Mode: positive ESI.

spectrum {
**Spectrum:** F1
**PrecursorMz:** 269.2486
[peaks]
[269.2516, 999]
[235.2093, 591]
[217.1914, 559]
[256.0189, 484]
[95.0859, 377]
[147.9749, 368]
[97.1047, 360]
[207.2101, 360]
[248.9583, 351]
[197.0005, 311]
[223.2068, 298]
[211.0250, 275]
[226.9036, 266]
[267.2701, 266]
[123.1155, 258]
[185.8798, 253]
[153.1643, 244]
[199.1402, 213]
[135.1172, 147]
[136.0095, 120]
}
Neutral losses: C2H6O to 223.2068. Fragments with one fitting formula: 153.1643 C11H21+, 95.0859 C7H11+. tR 6.1 min.

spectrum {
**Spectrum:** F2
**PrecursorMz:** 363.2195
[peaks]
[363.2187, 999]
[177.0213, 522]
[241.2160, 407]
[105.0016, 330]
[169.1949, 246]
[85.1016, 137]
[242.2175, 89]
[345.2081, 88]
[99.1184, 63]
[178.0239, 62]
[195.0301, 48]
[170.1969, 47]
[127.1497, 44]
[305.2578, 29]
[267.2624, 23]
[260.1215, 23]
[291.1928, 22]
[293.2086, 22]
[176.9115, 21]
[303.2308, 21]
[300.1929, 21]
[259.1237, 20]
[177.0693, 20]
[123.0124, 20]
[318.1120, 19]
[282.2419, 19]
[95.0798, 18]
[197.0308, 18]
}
Neutral losses: H2O to 345.2081. Fragments with one fitting formula: 169.1949 C12H25+, 85.1016 C6H13+. tR 6.1 min.

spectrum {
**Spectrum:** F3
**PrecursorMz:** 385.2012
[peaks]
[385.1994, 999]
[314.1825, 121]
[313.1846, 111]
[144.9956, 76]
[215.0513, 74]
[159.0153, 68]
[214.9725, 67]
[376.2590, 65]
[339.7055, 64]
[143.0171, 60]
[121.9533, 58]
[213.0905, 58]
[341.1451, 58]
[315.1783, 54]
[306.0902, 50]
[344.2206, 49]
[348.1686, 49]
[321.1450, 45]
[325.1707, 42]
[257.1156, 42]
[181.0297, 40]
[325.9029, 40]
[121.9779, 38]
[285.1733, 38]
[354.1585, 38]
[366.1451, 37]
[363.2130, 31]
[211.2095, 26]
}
Ion formula probably C18H34NaO5S+. Another ion of the same compound would help confirm this. tR 6.1 min.

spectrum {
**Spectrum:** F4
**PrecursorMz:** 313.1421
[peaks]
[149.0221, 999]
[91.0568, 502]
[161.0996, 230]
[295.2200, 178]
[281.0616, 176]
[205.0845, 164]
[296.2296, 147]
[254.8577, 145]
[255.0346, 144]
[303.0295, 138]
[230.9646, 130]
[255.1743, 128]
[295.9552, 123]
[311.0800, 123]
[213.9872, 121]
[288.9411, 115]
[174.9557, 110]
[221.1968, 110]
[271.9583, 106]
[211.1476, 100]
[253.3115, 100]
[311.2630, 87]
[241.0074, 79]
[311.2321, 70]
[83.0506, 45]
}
Tentatively Benzyl butyl phthalate, CCCCOC(=O)c1ccccc1C(=O)OCc1ccccc1 or a related isomer (C19H20O4, [M+H]+). Much of the strong signal is not assigned to this ion. tR 6.1 min.

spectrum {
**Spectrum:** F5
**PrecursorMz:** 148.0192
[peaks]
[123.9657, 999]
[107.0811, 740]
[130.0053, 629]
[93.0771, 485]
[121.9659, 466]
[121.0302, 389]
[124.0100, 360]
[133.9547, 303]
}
Reads as inorganic or metal-containing ion. This scan alone may not settle the call. tR 6.1 min.

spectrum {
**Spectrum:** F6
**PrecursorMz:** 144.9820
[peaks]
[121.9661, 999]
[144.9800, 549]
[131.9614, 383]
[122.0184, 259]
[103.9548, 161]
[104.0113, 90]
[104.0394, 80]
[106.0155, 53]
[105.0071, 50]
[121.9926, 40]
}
Reads as inorganic or metal-containing ion. tR 6.2 min.

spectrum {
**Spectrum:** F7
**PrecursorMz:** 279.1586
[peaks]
[149.0232, 999] (C8H5O3+)
[205.0860, 187] (C12H13O3+)
[150.0264, 105]
[206.0909, 31]
}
Ion C16H23O4+, likely [M+H]+ of C16H22O4; structure open. Class: Benzene and substituted derivatives. tR 6.2 min.
Chance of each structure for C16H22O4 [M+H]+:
- Dibutyl phthalate, CCCCOC(=O)c1ccccc1C(=O)OCCCC 0.12
- something else 0.88

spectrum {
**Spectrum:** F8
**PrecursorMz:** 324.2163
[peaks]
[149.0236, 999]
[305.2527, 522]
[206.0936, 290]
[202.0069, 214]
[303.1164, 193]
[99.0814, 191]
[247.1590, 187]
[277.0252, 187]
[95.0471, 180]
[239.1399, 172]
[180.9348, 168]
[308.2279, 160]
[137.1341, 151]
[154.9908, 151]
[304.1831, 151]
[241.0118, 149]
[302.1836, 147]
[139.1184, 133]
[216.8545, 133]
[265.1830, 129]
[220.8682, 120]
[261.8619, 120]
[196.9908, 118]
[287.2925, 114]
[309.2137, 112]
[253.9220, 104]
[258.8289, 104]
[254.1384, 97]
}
Ion formula probably C18H30NO4+. Much of the strong signal is not assigned to this ion. tR 6.2 min.

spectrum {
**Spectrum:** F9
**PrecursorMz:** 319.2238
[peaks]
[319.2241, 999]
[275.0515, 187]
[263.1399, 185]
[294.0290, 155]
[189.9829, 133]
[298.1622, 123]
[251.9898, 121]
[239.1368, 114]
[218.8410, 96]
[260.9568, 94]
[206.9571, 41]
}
Composition C18H32NaO3+; not identified further. Another ion of the same compound would help confirm this. Much of the strong signal is not assigned to this ion. tR 6.2 min.

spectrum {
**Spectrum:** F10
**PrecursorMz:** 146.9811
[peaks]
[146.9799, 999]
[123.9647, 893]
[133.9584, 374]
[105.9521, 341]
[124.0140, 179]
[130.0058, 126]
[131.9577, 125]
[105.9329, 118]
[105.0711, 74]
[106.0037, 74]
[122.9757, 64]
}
Reads as inorganic or metal-containing ion. tR 6.2 min.

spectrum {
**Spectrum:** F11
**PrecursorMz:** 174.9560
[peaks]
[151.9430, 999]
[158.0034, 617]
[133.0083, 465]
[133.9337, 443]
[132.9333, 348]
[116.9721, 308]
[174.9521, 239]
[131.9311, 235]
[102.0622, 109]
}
Reads as inorganic or metal-containing ion. This scan alone may not settle the call. tR 6.3 min.

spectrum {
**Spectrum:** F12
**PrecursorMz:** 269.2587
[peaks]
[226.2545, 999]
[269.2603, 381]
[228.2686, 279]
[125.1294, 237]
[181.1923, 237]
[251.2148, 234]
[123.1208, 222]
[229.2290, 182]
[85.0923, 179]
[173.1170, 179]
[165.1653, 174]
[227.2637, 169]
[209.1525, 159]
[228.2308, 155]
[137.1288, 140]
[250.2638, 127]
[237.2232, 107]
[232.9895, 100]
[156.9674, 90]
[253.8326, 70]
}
Ion formula probably C16H33N2O+. This scan alone may not settle the call. tR 6.4 min.

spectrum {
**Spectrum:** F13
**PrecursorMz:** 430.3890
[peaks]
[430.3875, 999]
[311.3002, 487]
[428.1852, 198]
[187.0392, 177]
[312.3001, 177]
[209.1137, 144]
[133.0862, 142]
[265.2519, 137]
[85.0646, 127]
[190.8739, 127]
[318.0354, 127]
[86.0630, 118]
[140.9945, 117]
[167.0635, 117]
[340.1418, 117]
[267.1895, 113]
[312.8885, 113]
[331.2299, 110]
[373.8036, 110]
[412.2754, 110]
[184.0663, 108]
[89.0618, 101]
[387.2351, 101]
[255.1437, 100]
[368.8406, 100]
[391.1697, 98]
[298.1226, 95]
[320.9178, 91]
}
Ion formula probably C25H52NO4+. This scan alone may not settle the call. tR 6.4 min.

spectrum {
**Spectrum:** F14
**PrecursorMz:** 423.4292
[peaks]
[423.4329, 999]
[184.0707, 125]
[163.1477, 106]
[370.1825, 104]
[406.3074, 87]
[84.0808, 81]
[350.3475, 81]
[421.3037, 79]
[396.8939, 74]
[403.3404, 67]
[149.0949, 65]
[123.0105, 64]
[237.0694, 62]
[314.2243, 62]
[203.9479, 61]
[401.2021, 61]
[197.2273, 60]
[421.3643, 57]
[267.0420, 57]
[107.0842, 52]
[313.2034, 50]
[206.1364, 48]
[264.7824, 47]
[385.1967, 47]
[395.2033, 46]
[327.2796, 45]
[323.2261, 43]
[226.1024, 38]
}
Fragments with one fitting formula: 163.1477 C12H19+, 84.0808 C5H10N+. Often a marker: 84.0808 (lysine or pipecolate immonium); isomers are possible. tR 6.4 min.

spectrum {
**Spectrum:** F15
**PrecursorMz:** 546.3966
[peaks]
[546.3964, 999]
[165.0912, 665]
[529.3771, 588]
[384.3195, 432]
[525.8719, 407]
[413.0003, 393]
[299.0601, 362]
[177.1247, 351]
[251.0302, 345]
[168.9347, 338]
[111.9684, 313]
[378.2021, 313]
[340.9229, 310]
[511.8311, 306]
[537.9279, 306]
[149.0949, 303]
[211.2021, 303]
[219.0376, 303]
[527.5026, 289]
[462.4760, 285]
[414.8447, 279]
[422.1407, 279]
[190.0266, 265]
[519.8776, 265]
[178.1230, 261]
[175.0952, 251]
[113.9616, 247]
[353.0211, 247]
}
Ion formula probably C29H56NO8+. This scan alone may not settle the call. Much of the strong signal is not assigned to this ion. tR 6.4 min.

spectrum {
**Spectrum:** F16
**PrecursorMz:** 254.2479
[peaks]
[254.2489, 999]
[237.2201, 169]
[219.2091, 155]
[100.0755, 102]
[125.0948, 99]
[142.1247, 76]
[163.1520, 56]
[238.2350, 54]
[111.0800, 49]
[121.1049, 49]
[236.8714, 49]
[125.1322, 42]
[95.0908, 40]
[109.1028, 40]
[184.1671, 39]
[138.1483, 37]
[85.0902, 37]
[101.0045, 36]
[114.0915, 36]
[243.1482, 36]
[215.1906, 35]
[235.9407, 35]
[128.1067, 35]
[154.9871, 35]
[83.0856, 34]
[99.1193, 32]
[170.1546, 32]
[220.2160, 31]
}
Composition C16H32NO+; not identified further. tR 6.5 min.

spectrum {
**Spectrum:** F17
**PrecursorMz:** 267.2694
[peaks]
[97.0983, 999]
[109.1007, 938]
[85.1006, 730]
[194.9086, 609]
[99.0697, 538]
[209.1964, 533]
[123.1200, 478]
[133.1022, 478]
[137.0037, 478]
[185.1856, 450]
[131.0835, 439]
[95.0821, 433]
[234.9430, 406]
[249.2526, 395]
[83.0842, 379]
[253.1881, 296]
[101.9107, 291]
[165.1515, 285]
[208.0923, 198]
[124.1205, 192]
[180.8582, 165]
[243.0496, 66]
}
Fragments with one fitting formula: 109.1007 C8H13+, 85.1006 C6H13+. tR 6.6 min.

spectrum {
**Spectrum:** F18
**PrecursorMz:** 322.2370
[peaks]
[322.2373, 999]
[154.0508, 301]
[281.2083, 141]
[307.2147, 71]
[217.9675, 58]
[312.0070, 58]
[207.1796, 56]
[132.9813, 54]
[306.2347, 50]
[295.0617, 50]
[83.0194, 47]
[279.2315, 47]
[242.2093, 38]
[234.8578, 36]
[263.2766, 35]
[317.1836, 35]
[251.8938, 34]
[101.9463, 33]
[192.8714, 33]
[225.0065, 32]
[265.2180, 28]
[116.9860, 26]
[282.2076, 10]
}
Ion formula probably C19H32NO3+. This scan alone may not settle the call. tR 6.7 min.

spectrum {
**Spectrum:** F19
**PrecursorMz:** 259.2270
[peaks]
[91.0395, 999] (C3H7O3+)
[238.1501, 129]
[99.1135, 112]
[241.2092, 110]
[97.0886, 107]
[255.8997, 76]
[91.0650, 75]
[149.0441, 74]
[85.1121, 73]
[217.0911, 71]
[257.1873, 61]
[241.2432, 57]
[194.1526, 54]
[217.8833, 45]
}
Ion C15H31O3+, likely [M+H]+ of C15H30O3; structure open. tR 6.7 min.
Chance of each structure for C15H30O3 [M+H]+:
- dodecyl 2-hydroxypropanoate, CCCCCCCCCCCCOC(=O)C(C)O 0.23
- something else 0.77

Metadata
Species: Homo sapiens
MS platform: maXis
Study design: Saliva from children with severe dental caries and caries-free children was profiled by untargeted LC-MS/MS to check whether small-molecule profiles differ with oral health status. The results were compared with biosynthetic gene clusters predicted from oral metagenomes.
Sample: material: saliva; clinical group: severe dental caries; method: C18 reverse phase, ESI positive, maXis; dentition stage: Mixed; extract: methanol-water (4:1)
Data set: Children Saliva
MassIVE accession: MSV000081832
